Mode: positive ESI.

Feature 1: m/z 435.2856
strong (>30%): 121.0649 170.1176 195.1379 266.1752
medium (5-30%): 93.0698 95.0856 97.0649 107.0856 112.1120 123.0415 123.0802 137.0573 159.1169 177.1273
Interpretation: Candidate ion formulas, none certain: C24H39N2O5+, score 0.60. Under C24H39N2O5+: fragment formulas: 266.1752 C15H24NO3+, 195.1379 C12H19O2+, 177.1273 C12H17O+, 170.1176 C9H16NO2+, 159.1169 C12H15+, 123.0802 C8H11O+, 121.0649 C8H9O+, 112.1120 C7H14N+, 107.0856 C8H11+, 97.0649 C6H9O+, 95.0856 C7H11+, 93.0698 C7H9+. tR 9.9 min.

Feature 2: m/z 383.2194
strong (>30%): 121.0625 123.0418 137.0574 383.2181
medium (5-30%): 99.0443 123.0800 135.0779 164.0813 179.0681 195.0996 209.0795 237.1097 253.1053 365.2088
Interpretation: C22H32NaO4+; most likely C22H32O4 as [M+Na]+. No structure assigned. tR 9.9 min.
Peaks: m/z 99.0443 C5H7O2+; m/z 121.0625 C6H10NaO+; m/z 123.0418 C5H8NaO2+; m/z 123.0800 C8H11O+; m/z 135.0779 C7H12NaO+; m/z 137.0574 C6H10NaO2+; m/z 179.0681 C8H12NaO3+; m/z 195.0996 C9H16NaO3+; m/z 209.0795 C9H14NaO4+; m/z 237.1097 C11H18NaO4+; m/z 365.2088 C22H30NaO3+ (H2O lost); m/z 383.2181 C22H32NaO4+ precursor

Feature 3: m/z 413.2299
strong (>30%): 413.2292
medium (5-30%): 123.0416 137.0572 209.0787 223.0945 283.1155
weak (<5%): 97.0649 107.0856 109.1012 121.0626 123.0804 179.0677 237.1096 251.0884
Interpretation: C23H34NaO5+; most likely C23H34O5 as [M+Na]+. No structure assigned. tR 9.9 min.
Peaks: m/z 97.0649 C6H9O+; m/z 107.0856 C8H11+; m/z 109.1012 C8H13+; m/z 121.0626 C6H10NaO+; m/z 123.0416 C5H8NaO2+; m/z 123.0804 C8H11O+; m/z 137.0572 C6H10NaO2+; m/z 179.0677 C8H12NaO3+; m/z 209.0787 C9H14NaO4+; m/z 223.0945 C10H16NaO4+; m/z 237.1096 C11H18NaO4+; m/z 251.0884 C11H16NaO5+; m/z 413.2292 C23H34NaO5+ precursor

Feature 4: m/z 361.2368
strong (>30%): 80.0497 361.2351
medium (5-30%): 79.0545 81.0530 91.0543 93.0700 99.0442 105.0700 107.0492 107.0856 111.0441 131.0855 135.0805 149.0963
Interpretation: Small ions: 149.0963 C10H13O+, 135.0805 C9H11O+, 131.0855 C10H11+, 111.0441 C6H7O2+, 107.0856 C8H11+, 107.0492 C7H7O+, 105.0700 C8H9+, 99.0442 C5H7O2+, 93.0700 C7H9+, 91.0543 C7H7+, 80.0497 C5H6N+, 79.0545 C6H7+. tR 9.9 min.

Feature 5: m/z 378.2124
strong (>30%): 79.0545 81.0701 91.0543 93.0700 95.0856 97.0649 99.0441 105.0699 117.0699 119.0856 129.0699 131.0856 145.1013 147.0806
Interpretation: Tentative composition C17H32NO8+. This scan alone may not settle the call. tR 9.9 min.
Peaks: m/z 79.0545 C6H7+; m/z 81.0701 C6H9+; m/z 91.0543 C7H7+; m/z 93.0700 C7H9+; m/z 95.0856 C7H11+; m/z 97.0649 C6H9O+; m/z 99.0441 C5H7O2+; m/z 105.0699 C8H9+; m/z 117.0699 C9H9+; m/z 119.0856 C9H11+; m/z 129.0699 C10H9+; m/z 131.0856 C10H11+; m/z 145.1013 C11H13+; m/z 147.0806 C10H11O+

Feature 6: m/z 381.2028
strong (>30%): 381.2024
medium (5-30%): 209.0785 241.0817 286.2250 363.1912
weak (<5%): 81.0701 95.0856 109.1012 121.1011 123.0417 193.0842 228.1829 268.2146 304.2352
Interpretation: Neutral losses: H2O to 363.1912. Small ions: 121.1011 C9H13+, 109.1012 C8H13+, 95.0856 C7H11+, 81.0701 C6H9+. tR 10.0 min.

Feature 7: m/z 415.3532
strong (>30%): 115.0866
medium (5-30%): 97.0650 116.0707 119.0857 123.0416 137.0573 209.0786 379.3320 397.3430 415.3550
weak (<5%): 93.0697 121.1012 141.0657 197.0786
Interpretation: C23H47N2O4+; most likely C23H46N2O4 as [M+H]+. No structure assigned. Likely class: Carboxylic acids and derivatives. tR 10.0 min.
Peaks: m/z 97.0650 C6H9O+; m/z 115.0866 C5H11N2O+; m/z 116.0707 C5H10NO2+; m/z 119.0857 C9H11+; m/z 121.1012 C9H13+; m/z 141.0657 C6H9N2O2+; m/z 379.3320 C23H43N2O2+ (2 H2O lost); m/z 397.3430 C23H45N2O3+ (H2O lost); m/z 415.3550 C23H47N2O4+ precursor
Candidates for C23H46N2O4 [M+H]+, with the chance of each: 12% 3-hydroxyoctadecanoyl ornithine, CCCCCCCCCCCCCCCC(O)CC(=O)NC(CCCN)C(=O)O; 88% something else

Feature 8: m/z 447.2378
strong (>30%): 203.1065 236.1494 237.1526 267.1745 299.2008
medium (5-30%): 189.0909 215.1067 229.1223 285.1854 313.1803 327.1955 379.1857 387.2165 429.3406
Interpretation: Tentative composition C25H35O7+. tR 10.0 min.
Peaks: m/z 189.0909 C12H13O2+; m/z 203.1065 C13H15O2+; m/z 215.1067 C14H15O2+; m/z 229.1223 C15H17O2+; m/z 267.1745 C19H23O+; m/z 285.1854 C19H25O2+; m/z 299.2008 C20H27O2+; m/z 313.1803 C20H25O3+; m/z 327.1955 C21H27O3+; m/z 387.2165 C23H31O5+ (C2H4O2 lost)

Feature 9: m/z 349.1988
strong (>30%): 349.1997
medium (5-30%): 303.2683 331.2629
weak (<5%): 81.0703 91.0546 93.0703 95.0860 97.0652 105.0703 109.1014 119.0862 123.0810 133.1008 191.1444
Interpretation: Tentative composition C18H30NaO5+. This ion alone may not settle the call. tR 10.0 min.
Peaks: m/z 81.0703 C6H9+; m/z 91.0546 C7H7+; m/z 93.0703 C7H9+; m/z 95.0860 C7H11+; m/z 97.0652 C6H9O+; m/z 105.0703 C8H9+; m/z 109.1014 C8H13+; m/z 119.0862 C9H11+; m/z 123.0810 C8H11O+; m/z 133.1008 C10H13+; m/z 349.1997 C18H30NaO5+ precursor

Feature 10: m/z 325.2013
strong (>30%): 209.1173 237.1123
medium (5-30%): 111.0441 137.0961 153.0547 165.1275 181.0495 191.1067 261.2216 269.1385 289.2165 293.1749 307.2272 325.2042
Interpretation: Tentative composition C18H29O5+. tR 10.1 min.
Peaks: m/z 111.0441 C6H7O2+; m/z 137.0961 C9H13O+; m/z 153.0547 C8H9O3+; m/z 165.1275 C11H17O+; m/z 181.0495 C9H9O4+; m/z 191.1067 C12H15O2+; m/z 209.1173 C12H17O3+; m/z 237.1123 C13H17O4+ (C5H12O lost); m/z 269.1385 C14H21O5+ (C4H8 lost); m/z 293.1749 C17H25O4+ (CH4O lost); m/z 325.2042 C18H29O5+ precursor

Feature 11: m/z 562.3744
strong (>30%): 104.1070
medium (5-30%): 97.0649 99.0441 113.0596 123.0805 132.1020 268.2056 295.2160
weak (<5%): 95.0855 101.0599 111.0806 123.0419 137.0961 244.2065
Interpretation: Tentatively LDGCC 22:6, CCC=CCC=CCC=CCC=CCC=CCC=CCCC(=O)OCC(O)COC(OCC[N+](C)(C)C)C(=O)[O-] or a related isomer (C32H51NO7, [M+H]+). tR 10.1 min.
Peaks: m/z 95.0855 C7H11+; m/z 97.0649 C6H9O+; m/z 99.0441 C5H7O2+; m/z 104.1070 C5H14NO+; m/z 113.0596 C6H9O2+; m/z 123.0805 C8H11O+; m/z 132.1020 C6H14NO2+; m/z 268.2056 C19H26N+
Candidates for C32H51NO7 [M+H]+, with the chance of each: 47% LDGCC 22:6, CCC=CCC=CCC=CCC=CCC=CCC=CCCC(=O)OCC(O)COC(OCC[N+](C)(C)C)C(=O)[O-]; 53% something else

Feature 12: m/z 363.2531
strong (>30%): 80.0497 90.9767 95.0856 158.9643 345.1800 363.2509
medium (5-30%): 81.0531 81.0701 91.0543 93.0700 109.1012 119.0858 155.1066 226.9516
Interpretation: Tentative composition C22H35O4+. tR 10.1 min.

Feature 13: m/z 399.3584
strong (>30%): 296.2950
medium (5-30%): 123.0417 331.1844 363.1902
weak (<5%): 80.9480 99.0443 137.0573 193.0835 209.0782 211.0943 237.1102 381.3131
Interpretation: C23H47N2O3+; most likely C23H46N2O3 as [M+H]+. No structure assigned. tR 10.2 min.
Peaks: m/z 99.0443 C5H7O2+; m/z 296.2950 C19H38NO+
Candidates for C23H46N2O3 [M+H]+, with the chance of each: 50% pendecamaine, CCCCCCCCCCCCCCCC(=O)NCCC[N+](C)(C)CC(=O)[O-]; 50% something else

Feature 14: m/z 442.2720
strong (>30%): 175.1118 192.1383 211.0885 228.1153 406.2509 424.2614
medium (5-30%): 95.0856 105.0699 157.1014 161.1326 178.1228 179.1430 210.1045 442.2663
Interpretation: Candidate ion formulas, none certain: C23H41NO5P+, score 0.78; C24H41ClNO4+, score 0.15. If right, neutral C23H40NO5P, [M+H]+. Under C23H41NO5P+: assigned ions: 424.2614 C23H39NO4P+, 406.2509 C23H37NO3P+, 192.1383 C12H18NO+, 179.1430 C12H19O+, 178.1228 C11H16NO+, 175.1118 C12H15O+, 161.1326 C12H17+, 157.1014 C12H13+, 105.0699 C8H9+, 95.0856 C7H11+. Neutral losses: H2O to 424.2614, 2 H2O to 406.2509. tR 10.2 min.

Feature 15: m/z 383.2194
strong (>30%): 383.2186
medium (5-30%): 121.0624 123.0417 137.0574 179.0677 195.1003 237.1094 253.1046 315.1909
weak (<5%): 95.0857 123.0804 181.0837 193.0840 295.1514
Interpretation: C22H32NaO4+; most likely C22H32O4 as [M+Na]+. No structure assigned. tR 10.2 min.
Peaks: m/z 95.0857 C7H11+; m/z 121.0624 C6H10NaO+; m/z 123.0417 C5H8NaO2+; m/z 123.0804 C8H11O+; m/z 137.0574 C6H10NaO2+; m/z 179.0677 C8H12NaO3+; m/z 181.0837 C8H14NaO3+; m/z 193.0840 C9H14NaO3+; m/z 195.1003 C9H16NaO3+; m/z 237.1094 C11H18NaO4+; m/z 383.2186 C22H32NaO4+ precursor

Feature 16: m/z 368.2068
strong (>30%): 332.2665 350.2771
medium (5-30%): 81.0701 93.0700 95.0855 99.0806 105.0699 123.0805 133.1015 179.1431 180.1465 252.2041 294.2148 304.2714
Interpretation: Ion formula C19H30NO6+; adduct and structure open. This scan alone may not settle the call. Much of the strong signal is not assigned to this ion. tR 10.3 min.

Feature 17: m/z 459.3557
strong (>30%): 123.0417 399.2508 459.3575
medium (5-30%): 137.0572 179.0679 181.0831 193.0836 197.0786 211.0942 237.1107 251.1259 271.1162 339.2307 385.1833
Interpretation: Tentative composition C26H48N2NaO3+. This ion alone may not settle the call. tR 10.3 min.

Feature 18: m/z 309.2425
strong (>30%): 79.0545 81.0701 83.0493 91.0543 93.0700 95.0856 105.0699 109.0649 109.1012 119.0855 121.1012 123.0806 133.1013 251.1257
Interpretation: A weak lead: MG 16:2, C19H34O4, [M+H-H2O]+. tR 10.3 min.
Peaks: m/z 79.0545 C6H7+; m/z 81.0701 C6H9+; m/z 83.0493 C5H7O+; m/z 91.0543 C7H7+; m/z 93.0700 C7H9+; m/z 95.0856 C7H11+; m/z 105.0699 C8H9+; m/z 109.0649 C7H9O+; m/z 109.1012 C8H13+; m/z 119.0855 C9H11+; m/z 121.1012 C9H13+; m/z 123.0806 C8H11O+; m/z 133.1013 C10H13+

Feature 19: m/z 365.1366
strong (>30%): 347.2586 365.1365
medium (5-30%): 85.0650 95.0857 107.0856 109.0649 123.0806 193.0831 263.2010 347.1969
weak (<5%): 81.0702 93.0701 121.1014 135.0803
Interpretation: Tentative composition C20H22NaO5+. This scan alone may not settle the call. tR 10.4 min.

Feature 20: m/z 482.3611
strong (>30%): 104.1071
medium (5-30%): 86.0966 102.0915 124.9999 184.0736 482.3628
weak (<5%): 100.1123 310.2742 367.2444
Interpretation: Probably LPC O-16:0, C24H52NO6P, as [M+H]+. tR 10.4 min.
Peaks: m/z 86.0966 C5H12N+; m/z 100.1123 C6H14N+; m/z 102.0915 C5H12NO+; m/z 104.1071 C5H14NO+; m/z 124.9999 C2H6O4P+; m/z 184.0736 C5H15NO4P+; m/z 482.3628 C24H53NO6P+ precursor

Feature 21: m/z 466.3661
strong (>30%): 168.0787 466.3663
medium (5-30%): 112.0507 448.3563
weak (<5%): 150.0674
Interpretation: Tentative composition C24H53NO5P+. tR 10.4 min.
Peaks: m/z 168.0787 C5H15NO3P+; m/z 448.3563 C24H51NO4P+ (H2O lost); m/z 466.3663 C24H53NO5P+ precursor

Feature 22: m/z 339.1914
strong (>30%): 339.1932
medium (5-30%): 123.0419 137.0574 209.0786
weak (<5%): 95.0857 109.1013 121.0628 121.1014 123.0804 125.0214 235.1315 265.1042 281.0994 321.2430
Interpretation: Tentative composition C20H28NaO3+. tR 10.4 min.
Peaks: m/z 95.0857 C7H11+; m/z 109.1013 C8H13+; m/z 121.0628 C6H10NaO+; m/z 121.1014 C9H13+; m/z 123.0419 C5H8NaO2+; m/z 123.0804 C8H11O+; m/z 125.0214 C4H6NaO3+; m/z 137.0574 C6H10NaO2+; m/z 235.1315 C12H20NaO3+; m/z 339.1932 C20H28NaO3+ precursor

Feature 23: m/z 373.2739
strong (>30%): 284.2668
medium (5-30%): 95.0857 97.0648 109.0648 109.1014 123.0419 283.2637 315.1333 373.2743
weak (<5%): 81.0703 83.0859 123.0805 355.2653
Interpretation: Tentative composition C24H37O3+. The call may need more than this one scan. tR 10.5 min.

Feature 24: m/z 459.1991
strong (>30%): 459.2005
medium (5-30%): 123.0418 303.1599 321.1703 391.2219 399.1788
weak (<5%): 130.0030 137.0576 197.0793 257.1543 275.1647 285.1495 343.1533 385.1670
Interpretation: C23H32NaO8+; most likely C23H32O8 as [M+Na]+. No structure assigned. This ion alone may not settle the call. tR 10.5 min.
Peaks: m/z 123.0418 C5H8NaO2+; m/z 137.0576 C6H10NaO2+; m/z 197.0793 C8H14NaO4+; m/z 257.1543 C17H21O2+; m/z 275.1647 C17H23O3+; m/z 285.1495 C18H21O3+; m/z 303.1599 C18H23O4+; m/z 321.1703 C18H25O5+; m/z 343.1533 C20H23O5+; m/z 399.1788 C21H28NaO6+ (C2H4O2 lost); m/z 459.2005 C23H32NaO8+ precursor

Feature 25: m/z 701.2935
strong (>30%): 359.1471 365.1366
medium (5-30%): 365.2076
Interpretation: Candidate ion formulas, none certain: C38H44F3O9+, score 0.81. If right, neutral C38H43F3O9, [M+H]+. Under C38H44F3O9+: assigned ions: 365.2076 C25H27F2+, 365.1366 C20H20F3O3+, 359.1471 C18H22F3O4+. tR 10.5 min.

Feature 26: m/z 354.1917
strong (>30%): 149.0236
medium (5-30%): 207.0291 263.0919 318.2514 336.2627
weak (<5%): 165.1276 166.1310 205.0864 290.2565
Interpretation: Tentatively Butylphthalyl butylglycolate, CCCCOC(=O)COC(=O)c1ccccc1C(=O)OCCCC or a related isomer (C18H24O6, [M+NH4]+). Likely class: Benzene and substituted derivatives. tR 10.5 min.
Peaks: m/z 149.0236 C8H5O3+; m/z 165.1276 C11H17O+
Candidates for C18H24O6 [M+NH4]+, with the chance of each: 59% Butylphthalyl butylglycolate, CCCCOC(=O)COC(=O)c1ccccc1C(=O)OCCCC; 41% something else

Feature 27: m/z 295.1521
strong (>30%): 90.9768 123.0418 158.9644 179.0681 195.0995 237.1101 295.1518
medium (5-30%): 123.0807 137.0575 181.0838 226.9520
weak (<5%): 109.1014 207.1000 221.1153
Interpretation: Tentative composition C14H24NaO5+. tR 10.6 min.
Peaks: m/z 123.0418 C5H8NaO2+; m/z 123.0807 C8H11O+; m/z 137.0575 C6H10NaO2+; m/z 179.0681 C8H12NaO3+; m/z 181.0838 C8H14NaO3+; m/z 195.0995 C9H16NaO3+; m/z 207.1000 C10H16NaO3+ (C4H8O2 lost); m/z 221.1153 C11H18NaO3+ (C3H6O2 lost); m/z 237.1101 C11H18NaO4+ (C3H6O lost); m/z 295.1518 C14H24NaO5+ precursor

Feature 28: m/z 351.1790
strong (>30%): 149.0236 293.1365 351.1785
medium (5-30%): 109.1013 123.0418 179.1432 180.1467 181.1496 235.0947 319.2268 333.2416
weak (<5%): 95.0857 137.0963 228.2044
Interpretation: Tentative composition C17H28NaO6+. tR 10.7 min.
Peaks: m/z 95.0857 C7H11+; m/z 109.1013 C8H13+; m/z 123.0418 C5H8NaO2+; m/z 137.0963 C9H13O+; m/z 149.0236 C8H5O3+; m/z 179.1432 C12H19O+; m/z 235.0947 C11H16NaO4+; m/z 293.1365 C14H22NaO5+ (C3H6O lost); m/z 351.1785 C17H28NaO6+ precursor

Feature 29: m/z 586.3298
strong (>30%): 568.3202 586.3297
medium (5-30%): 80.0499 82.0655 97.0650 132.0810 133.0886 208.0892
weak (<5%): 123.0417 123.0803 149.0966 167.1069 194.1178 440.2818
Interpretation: Neutral losses: H2O to 568.3202. Small ions: 167.1069 C10H15O2+, 149.0966 C10H13O+, 132.0810 C9H10N+, 123.0803 C8H11O+, 97.0650 C6H9O+, 82.0655 C5H8N+, 80.0499 C5H6N+. tR 10.7 min.

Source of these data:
Source given for the study: Coral
MS platform: Q Exactive
Dataset: Coral Organelles
Keywords: Coral, non-targted metabolomics
